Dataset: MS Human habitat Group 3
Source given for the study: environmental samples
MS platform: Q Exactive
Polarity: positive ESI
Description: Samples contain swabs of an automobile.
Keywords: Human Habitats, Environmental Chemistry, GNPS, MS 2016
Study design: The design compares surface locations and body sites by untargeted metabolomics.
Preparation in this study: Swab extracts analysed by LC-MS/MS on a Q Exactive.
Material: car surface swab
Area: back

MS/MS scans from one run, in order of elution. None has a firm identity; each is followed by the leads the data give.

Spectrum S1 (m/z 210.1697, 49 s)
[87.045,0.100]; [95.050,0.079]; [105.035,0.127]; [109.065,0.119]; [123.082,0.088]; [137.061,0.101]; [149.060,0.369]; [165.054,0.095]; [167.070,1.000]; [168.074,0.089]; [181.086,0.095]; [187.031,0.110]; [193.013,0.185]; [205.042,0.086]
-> No confident match or formula.

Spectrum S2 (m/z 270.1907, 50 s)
[86.097,0.066]; [87.045,0.380] "C4H7O2+ loss of C7H21NO4"; [89.061,0.399]; [103.039,1.000] "C4H7O3+ loss of C7H21NO3"; [107.071,0.077] "C4H11O3+ loss of C7H17NO3"; [121.086,0.104] "C5H13O3+ loss of C6H15NO3"; [131.072,0.170]; [133.086,0.284]; [147.067,0.101]; [175.096,0.171] "C8H15O4+ loss of C3H13NO2"; [207.123,0.127] "C9H19O5+ loss of C2H9NO"; [235.117,0.466]; [239.148,0.093] "C10H23O6+ loss of CH5N"; [253.128,0.163]
-> Likely formula C11H24O6 ([M+NH4]+, ion C11H28NO6+). A better scan would help confirm this. Estimated probability 0.72.

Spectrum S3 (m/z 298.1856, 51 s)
[87.046,0.759]; [89.060,0.861] "C4H9O2+"; [102.056,0.128]; [103.039,0.712] "C4H7O3+ loss of C8H21NO4"; [107.072,0.123]; [121.087,0.183]; [131.070,0.385] "C6H11O3+ loss of C6H17NO4"; [133.086,0.612]; [147.067,0.114]; [207.123,0.276] "C9H19O5+ loss of C3H9NO2"; [219.126,0.152]; [235.118,1.000] "C10H19O6+ loss of C2H9NO"; [239.149,0.291] "C10H23O6+ loss of C2H5NO"; [253.128,0.696] "C10H21O7+ loss of C2H7N"
-> Best ion formula, uncertain: C12H28NO7+. Estimated probability 0.59.

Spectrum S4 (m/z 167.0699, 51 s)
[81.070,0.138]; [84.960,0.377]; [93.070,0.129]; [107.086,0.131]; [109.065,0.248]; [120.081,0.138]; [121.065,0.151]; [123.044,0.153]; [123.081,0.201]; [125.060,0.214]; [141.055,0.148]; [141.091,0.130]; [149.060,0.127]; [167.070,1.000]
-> Neutral losses: C2H2O to 125.060, CO2 to 123.081, CH2O2 to 121.065, C3H2O3 to 81.070. Low-mass fragments fit 123.044 C7H7O2+, 109.065 C7H9O+, 107.086 C8H11+, 93.070 C7H9+, 81.070 C6H9+.

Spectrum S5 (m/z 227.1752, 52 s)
[86.097,0.047] "C5H12N+ loss of C7H11NO2"; [93.070,0.040] "C7H9+ loss of C5H14N2O2"; [96.081,0.206] "C6H10N+ loss of C6H13NO2"; [97.065,0.041] "C6H9O+ loss of C6H14N2O"; [99.044,0.045] "C5H7O2+ loss of C7H16N2"; [114.092,0.131] "C6H12NO+ loss of C6H11NO"; [116.071,0.042] "C5H10NO2+ loss of C7H13N"; [151.077,0.040]; [167.070,0.420]; [169.086,0.044]; [183.013,0.055]; [187.005,0.058]; [209.165,0.237] "C12H21N2O+ loss of H2O"; [227.175,1.000] "C12H23N2O2+ precursor"
-> The ion is C12H23N2O2+. A better scan would help confirm this. Estimated probability 0.91.

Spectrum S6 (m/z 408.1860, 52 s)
[167.070,1.000] "C9H11O3+"; [168.074,0.097]; [193.089,0.053]; [211.096,0.148] "C11H15O4+ loss of C6H15NO6"; [229.107,0.113] "C11H17O5+ loss of C6H13NO5"
-> Tentatively COc1cc(CC(O)CO)cc(OC)c1OC1OC(CO)C(O)C(O)C1O or a related isomer (C17H26O10, [M+NH4]+). Estimated probability 0.53.
Candidates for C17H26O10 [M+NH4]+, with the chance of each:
  COc1cc(CC(O)CO)cc(OC)c1OC1OC(CO)C(O)C(O)C1O, p=0.53
  Todatriol glucoside, COc1cc(CC(O)COC2OC(CO)C(O)C(O)C2O)cc(O)c1OC, p=0.10
  COc1cc(CC(O)COC2OC(CO)C(O)C(O)C2O)cc(OC)c1O, p=0.06
  not listed, p=0.31

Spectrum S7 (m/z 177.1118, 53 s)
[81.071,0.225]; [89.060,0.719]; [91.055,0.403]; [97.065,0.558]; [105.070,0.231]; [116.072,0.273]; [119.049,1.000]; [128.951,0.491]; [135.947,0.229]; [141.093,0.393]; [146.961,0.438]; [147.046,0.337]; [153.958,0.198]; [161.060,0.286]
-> Best ion formula, uncertain: C8H17O4+. Some main peaks are unassigned, so the spectrum may be mixed.

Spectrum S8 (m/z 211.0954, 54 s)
[107.049,0.101] "C7H7O+ loss of C4H8O3"; [121.066,0.095]; [125.060,0.333] "C7H9O2+ loss of C4H6O2"; [135.044,0.116] "C8H7O2+ loss of C3H8O2"; [149.060,0.354] "C9H9O2+ loss of C2H6O2"; [151.039,0.352] "C8H7O3+ loss of C3H8O"; [153.055,0.114] "C8H9O3+ loss of C3H6O"; [165.055,0.168] "C9H9O3+ loss of C2H6O"; [167.070,1.000] "C9H11O3+ loss of C2H4O"; [168.074,0.129]; [177.055,0.107] "C10H9O3+ loss of CH6O"; [193.013,0.186]; [195.068,0.100]; [211.098,0.120] "C11H15O4+ precursor"
-> Best ion formula, uncertain: C11H15O4+. A better scan would help confirm this. Estimated probability 0.65.

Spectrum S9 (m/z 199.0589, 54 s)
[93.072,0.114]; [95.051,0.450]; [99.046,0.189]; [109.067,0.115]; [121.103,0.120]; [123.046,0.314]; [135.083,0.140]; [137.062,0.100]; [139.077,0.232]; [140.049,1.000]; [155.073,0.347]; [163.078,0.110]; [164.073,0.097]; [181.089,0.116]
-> The ion is C9H11O5+. A better scan would help confirm this. Some main peaks are unassigned, so the spectrum may be mixed.

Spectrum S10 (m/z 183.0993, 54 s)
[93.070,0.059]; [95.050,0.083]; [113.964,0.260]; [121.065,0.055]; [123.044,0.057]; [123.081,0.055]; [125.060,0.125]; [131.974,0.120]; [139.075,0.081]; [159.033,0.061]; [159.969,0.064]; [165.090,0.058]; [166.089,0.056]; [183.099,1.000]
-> Neutral losses: H2O to 165.090. Low-mass fragments fit 123.044 C7H7O2+.

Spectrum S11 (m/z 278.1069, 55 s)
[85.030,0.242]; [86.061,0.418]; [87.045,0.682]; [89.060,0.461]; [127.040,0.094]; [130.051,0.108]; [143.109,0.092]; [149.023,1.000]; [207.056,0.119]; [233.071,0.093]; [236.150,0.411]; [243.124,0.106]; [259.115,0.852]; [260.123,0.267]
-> Low-mass fragments fit 89.060 C4H9O2+, 87.045 C4H7O2+, 86.061 C4H8NO+. Often a marker: 89.060 (polyethylene glycol unit); isomers are possible.

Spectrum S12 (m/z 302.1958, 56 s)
[81.070,0.057] "C6H9+"; [102.092,1.000] "C5H12NO+"; [103.095,0.059]; [123.117,0.275] "C9H15+ loss of C6H13NO5"; [302.196,0.699] "C15H28NO5+ precursor"
-> [M+H]+ of C15H27NO5; best candidate, uncertain: CC1(C)CC(OC(=O)CCC(=O)O)CC(C)(C)N1CCO. Estimated probability 0.66.
Candidates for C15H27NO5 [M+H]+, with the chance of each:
  CC1(C)CC(OC(=O)CCC(=O)O)CC(C)(C)N1CCO, p=0.66
  CC1(C)CC(O)CC(C)(C)N1CCOC(=O)CCC(=O)O, p=0.05
  CCON1C(C)(C)CC(OC(=O)CCC(=O)O)CC1(C)C, p=0.04
  CC(O)N1C(C)(C)CC(OC(=O)CCC(=O)O)CC1(C)C, p=0.03
  not listed, p=0.22

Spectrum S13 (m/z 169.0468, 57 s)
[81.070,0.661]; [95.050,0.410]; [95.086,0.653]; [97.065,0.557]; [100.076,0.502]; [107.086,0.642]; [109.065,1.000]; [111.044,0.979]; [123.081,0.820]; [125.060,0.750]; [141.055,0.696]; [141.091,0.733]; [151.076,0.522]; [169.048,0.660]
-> Best ion formula, uncertain: C6H10NaO4+. The call may need more than this one scan. Some main peaks are unassigned, so the spectrum may be mixed.

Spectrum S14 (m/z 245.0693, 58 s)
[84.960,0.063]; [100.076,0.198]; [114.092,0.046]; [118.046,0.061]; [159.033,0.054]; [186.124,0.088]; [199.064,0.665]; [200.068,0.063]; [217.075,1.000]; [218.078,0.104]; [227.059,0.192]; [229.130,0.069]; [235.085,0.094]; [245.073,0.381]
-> Reads as metal adduct ion. A better scan would help confirm this. Estimated probability 0.83.

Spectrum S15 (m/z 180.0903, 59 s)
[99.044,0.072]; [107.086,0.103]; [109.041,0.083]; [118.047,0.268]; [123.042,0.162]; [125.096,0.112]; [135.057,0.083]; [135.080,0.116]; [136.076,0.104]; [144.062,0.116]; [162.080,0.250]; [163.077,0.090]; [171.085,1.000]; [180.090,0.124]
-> Neutral losses: H2O to 162.080. Low-mass fragments fit 107.086 C8H11+.

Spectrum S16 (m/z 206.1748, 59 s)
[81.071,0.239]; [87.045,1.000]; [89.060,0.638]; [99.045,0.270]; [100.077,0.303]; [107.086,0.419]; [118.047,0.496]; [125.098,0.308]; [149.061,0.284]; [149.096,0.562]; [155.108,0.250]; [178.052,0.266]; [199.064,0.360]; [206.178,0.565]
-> Low-mass fragments fit 89.060 C4H9O2+. Often a marker: 89.060 (polyethylene glycol unit); isomers are possible.

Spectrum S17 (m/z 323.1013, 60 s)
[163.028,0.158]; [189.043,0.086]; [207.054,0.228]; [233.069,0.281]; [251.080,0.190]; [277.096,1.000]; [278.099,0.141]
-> Reads as metal adduct ion. Estimated probability 0.51.

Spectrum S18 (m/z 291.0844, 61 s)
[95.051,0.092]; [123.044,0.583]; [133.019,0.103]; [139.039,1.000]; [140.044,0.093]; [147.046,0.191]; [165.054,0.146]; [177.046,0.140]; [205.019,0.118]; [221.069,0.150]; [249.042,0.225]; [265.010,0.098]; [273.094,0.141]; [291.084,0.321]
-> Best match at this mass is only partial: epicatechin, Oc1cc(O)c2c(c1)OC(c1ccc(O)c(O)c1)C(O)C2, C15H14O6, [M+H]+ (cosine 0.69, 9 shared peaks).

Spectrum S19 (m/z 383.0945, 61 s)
[86.061,0.019]; [87.045,0.017]; [89.061,0.017] "C4H9O2+"; [114.093,0.017]; [125.098,0.019]; [181.051,0.016] "C9H9O4+"; [183.101,0.016] "C10H15O3+ loss of C5H5NaO7"; [184.075,0.025]; [185.042,0.187] "C6H10NaO5+ loss of C9H10O5"; [221.042,0.125] "C9H10NaO5+ loss of C6H10O5"; [225.041,0.018]; [280.177,0.025]; [305.165,0.028]; [383.094,1.000] "C15H20NaO10+ precursor"
-> Likely formula C15H20O10 ([M+Na]+, ion C15H20NaO10+). Estimated probability 0.87.

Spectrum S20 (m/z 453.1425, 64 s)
[123.044,0.461] "C7H7O2+"; [139.039,1.000] "C7H7O3+"; [140.043,0.090]; [147.046,0.141]; [165.055,0.203] "C9H9O3+"; [207.067,0.047]; [291.086,0.251] "C15H15O6+ loss of C6H10O5"; [292.094,0.047]
-> Tentatively Catechin 7-O-glucopyranoside, OCC1OC(Oc2cc(O)c3c(c2)OC(c2ccc(O)c(O)c2)C(O)C3)C(O)C(O)C1O or a related isomer (C21H24O11, [M+H]+). Class: Flavonoids. Estimated probability 0.50.
Candidates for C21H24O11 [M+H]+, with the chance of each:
  Catechin 7-O-glucopyranoside, OCC1OC(Oc2cc(O)c3c(c2)OC(c2ccc(O)c(O)c2)C(O)C3)C(O)C(O)C1O, p=0.50
  Catechin-5-O-glucoside, OCC1OC(Oc2cc(O)cc3c2CC(O)C(c2ccc(O)c(O)c2)O3)C(O)C(O)C1O, p=0.17
  Catechin 4'-O-glucopyranoside, OCC1OC(Oc2ccc(C3Oc4cc(O)cc(O)c4CC3O)cc2O)C(O)C(O)C1O, p=0.07
  Catechin 3'-glucoside, OCC1OC(Oc2cc(C3Oc4cc(O)cc(O)c4CC3O)ccc2O)C(O)C(O)C1O, p=0.05
  not listed, p=0.21

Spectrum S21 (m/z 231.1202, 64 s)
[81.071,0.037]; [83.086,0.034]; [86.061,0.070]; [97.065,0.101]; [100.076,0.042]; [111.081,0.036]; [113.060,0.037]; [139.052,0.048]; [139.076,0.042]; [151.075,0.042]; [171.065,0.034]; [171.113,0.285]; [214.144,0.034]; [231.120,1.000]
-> Best ion formula, uncertain: C9H20NaO5+. This ion alone may not settle the call.

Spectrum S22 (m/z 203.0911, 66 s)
[83.050,0.273] "C5H7O+ loss of C4H8O4"; [95.086,0.206] "C7H11+ loss of C2H4O5"; [101.060,0.758] "C5H9O2+ loss of C4H6O3"; [111.044,1.000] "C6H7O2+ loss of C3H8O3"; [123.081,0.108] "C8H11O+ loss of CH4O4"; [129.055,0.710] "C6H9O3+ loss of C3H6O2"; [144.081,0.093]; [146.060,0.613]; [147.065,0.213]; [151.075,0.105]; [158.117,0.093]; [159.102,0.172] "C8H15O3+ loss of CO2"; [188.070,0.875]; [203.091,0.603] "C9H15O5+ precursor"
-> Best ion formula, uncertain: C9H15O5+. Estimated probability 0.62.

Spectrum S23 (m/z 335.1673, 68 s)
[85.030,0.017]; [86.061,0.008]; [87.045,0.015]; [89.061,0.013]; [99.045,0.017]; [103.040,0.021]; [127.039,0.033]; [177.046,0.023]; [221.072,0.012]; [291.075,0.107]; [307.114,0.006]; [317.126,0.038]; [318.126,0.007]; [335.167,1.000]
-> Best ion formula, uncertain: C13H28NaO8+. This ion alone may not settle the call.

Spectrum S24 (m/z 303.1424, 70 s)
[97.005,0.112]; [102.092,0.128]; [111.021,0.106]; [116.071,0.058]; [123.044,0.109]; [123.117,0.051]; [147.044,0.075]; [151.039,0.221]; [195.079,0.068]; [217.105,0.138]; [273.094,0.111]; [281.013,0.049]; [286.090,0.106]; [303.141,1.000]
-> Low-mass fragments fit 123.117 C9H15+, 123.044 C7H7O2+, 116.071 C5H10NO2+, 102.092 C5H12NO+.

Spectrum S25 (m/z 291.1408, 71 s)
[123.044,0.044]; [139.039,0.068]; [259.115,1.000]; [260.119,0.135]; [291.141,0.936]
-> Neutral losses: CH4O to 259.115. Candidate ion formulas, none certain: C17H23O2S+ 0.13.

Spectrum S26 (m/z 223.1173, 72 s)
[87.045,0.111] "C4H7O2+ loss of C5H12O4"; [89.060,1.000] "C4H9O2+ loss of C5H10O4"; [95.050,0.112] "C6H7O+ loss of C3H12O5"; [99.044,0.105] "C5H7O2+ loss of C4H12O4"; [103.040,0.186] "C4H7O3+ loss of C5H12O3"; [107.087,0.091]; [111.081,0.163] "C7H11O+ loss of C2H8O5"; [123.081,0.109] "C8H11O+ loss of CH8O5"; [133.086,0.405]; [155.975,0.159]; [177.959,0.094]; [195.123,0.228] "C8H19O5+ loss of CO"; [200.972,0.179]; [205.013,0.138]
-> Likely formula C9H18O6 ([M+H]+, ion C9H19O6+). Estimated probability 0.77.

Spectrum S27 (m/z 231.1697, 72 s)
[81.070,0.115] "C6H9+ loss of C5H14N2O3"; [83.086,0.141] "C6H11+ loss of C5H12N2O3"; [86.061,0.121] "C4H8NO+ loss of C7H15NO2"; [86.097,0.150] "C5H12N+ loss of C6H11NO3"; [123.081,0.220] "C8H11O+ loss of C3H12N2O2"; [128.071,0.123] "C6H10NO2+ loss of C5H13NO"; [151.075,0.560]; [168.102,0.490] "C9H14NO2+ loss of C2H9NO"; [171.065,0.211]; [171.113,1.000] "C8H15N2O2+ loss of C3H8O"; [186.113,0.680] "C9H16NO3+ loss of C2H7N"; [188.139,0.114]; [196.133,0.227] "C11H18NO2+ loss of H2O + NH3"; [214.143,0.131] "C11H20NO3+ loss of NH3"
-> Best ion formula, uncertain: C11H23N2O3+. Estimated probability 0.65.

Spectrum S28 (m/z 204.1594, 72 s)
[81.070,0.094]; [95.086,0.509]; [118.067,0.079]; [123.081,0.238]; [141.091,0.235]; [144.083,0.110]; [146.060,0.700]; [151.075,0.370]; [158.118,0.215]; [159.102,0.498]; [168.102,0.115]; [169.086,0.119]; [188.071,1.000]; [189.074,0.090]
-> Best ion formula, uncertain: C10H22NO3+. Some main peaks are unassigned, so the spectrum may be mixed.

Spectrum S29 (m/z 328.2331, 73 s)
[86.098,0.149]; [87.045,0.376] "C4H7O2+"; [89.060,1.000] "C4H9O2+"; [99.046,0.156]; [101.060,0.316] "C5H9O2+"; [103.040,0.087] "C4H7O3+"; [107.071,0.060] "C4H11O3+"; [131.072,0.060]; [133.086,0.811]; [145.088,0.166]; [151.098,0.127]; [177.114,0.119] "C11H15NO+•"; [283.175,0.495] "C12H27O7+ loss of C2H7N"; [313.185,0.432]
-> Likely formula C14H30O7 ([M+NH4]+, ion C14H34NO7+). Class: Organooxygen compounds. A better scan would help confirm this. Estimated probability 0.81.
Candidates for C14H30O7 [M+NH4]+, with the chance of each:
  CCOCCOCCOCCOCCOCCOCCO, p=0.31
  CCC(O)COCCOCCOCCOCCOCCO, p=0.03
  not listed, p=0.66
